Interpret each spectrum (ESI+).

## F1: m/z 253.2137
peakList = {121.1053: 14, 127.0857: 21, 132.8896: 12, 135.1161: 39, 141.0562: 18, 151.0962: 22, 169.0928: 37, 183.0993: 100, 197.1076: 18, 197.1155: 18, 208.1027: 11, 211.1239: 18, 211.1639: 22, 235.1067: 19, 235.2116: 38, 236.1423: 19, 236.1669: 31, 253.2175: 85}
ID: Not annotated. Elutes at 47 s.

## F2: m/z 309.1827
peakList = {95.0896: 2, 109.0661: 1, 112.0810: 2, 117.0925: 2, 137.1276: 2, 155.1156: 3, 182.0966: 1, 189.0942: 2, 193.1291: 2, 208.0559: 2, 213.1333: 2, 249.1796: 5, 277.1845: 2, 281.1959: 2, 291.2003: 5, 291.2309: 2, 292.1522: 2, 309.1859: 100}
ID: Unassigned. Elutes at 48 s.

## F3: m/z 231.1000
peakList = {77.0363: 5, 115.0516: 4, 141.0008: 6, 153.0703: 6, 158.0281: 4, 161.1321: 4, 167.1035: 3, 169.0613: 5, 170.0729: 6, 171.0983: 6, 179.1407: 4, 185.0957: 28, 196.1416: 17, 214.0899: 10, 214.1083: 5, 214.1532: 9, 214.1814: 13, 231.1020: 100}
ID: Best ion formula, uncertain: C14H15O3+. This scan alone may not settle the call. Elutes at 27 s.

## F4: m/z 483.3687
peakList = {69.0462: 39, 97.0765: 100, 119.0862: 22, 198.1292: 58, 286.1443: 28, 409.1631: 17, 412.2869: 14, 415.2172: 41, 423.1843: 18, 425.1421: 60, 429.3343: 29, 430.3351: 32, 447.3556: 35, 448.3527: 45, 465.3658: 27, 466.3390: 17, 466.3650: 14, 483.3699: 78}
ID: By mass alone: 119.0862 C9H11+, 97.0765 C5H9N2+. Elutes at 35 s.

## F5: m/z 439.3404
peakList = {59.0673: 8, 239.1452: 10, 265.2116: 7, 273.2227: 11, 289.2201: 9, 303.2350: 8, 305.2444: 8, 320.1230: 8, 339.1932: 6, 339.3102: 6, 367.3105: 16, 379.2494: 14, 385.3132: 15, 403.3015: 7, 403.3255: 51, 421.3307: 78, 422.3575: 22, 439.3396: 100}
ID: Best ion formula, uncertain: C26H47O5+. Elutes at 48 s.

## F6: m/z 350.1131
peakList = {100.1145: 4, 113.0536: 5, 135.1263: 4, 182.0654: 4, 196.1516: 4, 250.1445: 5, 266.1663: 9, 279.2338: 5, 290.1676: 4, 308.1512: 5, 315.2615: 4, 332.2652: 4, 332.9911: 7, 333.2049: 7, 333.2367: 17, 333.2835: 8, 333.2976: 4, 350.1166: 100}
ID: Unassigned. Elutes at 43 s.

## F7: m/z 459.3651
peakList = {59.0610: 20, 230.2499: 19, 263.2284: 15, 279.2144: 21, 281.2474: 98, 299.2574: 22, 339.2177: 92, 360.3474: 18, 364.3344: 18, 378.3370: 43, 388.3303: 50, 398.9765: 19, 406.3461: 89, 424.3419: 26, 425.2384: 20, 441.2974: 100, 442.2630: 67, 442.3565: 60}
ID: By mass alone: 59.0610 C2H7N2+. Elutes at 51 s.

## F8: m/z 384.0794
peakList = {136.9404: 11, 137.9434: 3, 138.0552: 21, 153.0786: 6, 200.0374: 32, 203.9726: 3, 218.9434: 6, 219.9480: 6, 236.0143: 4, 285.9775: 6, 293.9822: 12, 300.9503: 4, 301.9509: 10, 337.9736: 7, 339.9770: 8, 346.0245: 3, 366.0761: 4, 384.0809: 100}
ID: By mass alone: 138.0552 C7H8NO2+. Elutes at 25 s.

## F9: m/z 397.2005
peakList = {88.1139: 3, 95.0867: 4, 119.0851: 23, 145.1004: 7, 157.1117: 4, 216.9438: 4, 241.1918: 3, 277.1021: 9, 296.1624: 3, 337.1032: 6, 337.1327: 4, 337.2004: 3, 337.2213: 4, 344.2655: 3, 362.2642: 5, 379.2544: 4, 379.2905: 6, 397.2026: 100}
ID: Best ion formula, uncertain: C24H29O5+. Elutes at 40 s.

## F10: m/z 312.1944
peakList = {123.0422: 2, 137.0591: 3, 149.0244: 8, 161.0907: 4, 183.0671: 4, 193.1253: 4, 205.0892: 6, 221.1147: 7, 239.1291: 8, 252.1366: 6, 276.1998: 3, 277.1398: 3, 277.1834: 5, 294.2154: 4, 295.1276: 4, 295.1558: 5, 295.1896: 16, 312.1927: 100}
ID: Unassigned. Elutes at 30 s.

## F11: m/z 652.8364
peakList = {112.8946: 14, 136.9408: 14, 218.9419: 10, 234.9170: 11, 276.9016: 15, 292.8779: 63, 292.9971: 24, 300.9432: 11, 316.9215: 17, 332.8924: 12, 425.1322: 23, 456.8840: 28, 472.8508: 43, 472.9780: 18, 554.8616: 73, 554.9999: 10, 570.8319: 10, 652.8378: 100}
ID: Reads as inorganic or metal-containing ion. Elutes at 26 s.

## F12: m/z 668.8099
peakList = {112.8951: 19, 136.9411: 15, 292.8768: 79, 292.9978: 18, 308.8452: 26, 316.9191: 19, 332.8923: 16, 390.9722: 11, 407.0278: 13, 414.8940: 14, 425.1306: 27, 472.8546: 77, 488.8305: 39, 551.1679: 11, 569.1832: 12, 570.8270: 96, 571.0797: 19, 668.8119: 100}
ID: Reads as inorganic or metal-containing ion. Elutes at 26 s.

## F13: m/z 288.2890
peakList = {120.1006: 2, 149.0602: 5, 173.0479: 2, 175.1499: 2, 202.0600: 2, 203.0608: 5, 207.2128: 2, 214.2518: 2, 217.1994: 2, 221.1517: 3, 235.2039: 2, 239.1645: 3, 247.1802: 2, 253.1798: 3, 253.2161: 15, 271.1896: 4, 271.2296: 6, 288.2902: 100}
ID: No confident match or formula. Elutes at 39 s.

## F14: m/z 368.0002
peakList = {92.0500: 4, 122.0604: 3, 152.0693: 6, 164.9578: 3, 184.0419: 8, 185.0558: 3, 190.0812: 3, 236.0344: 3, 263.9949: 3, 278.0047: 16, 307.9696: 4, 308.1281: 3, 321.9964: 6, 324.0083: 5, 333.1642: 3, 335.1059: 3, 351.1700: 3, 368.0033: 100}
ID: Neutral losses: CH2O2 to 321.9964. By mass alone: 122.0604 C7H8NO+, 92.0500 C6H6N+. Elutes at 30 s.

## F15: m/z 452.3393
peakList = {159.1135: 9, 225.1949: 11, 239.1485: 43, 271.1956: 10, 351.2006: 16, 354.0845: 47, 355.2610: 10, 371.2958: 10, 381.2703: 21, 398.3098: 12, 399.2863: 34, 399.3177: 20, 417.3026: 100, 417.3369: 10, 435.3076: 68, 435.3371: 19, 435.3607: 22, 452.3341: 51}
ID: Neutral losses: H2O + NH3 to 417.3026, 3 H2O to 398.3098. Elutes at 38 s.

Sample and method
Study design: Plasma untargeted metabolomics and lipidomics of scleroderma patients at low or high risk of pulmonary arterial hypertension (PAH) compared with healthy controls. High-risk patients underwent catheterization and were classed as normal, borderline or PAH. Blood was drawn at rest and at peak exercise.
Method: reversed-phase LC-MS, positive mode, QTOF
Run type: pooled QC
Dataset: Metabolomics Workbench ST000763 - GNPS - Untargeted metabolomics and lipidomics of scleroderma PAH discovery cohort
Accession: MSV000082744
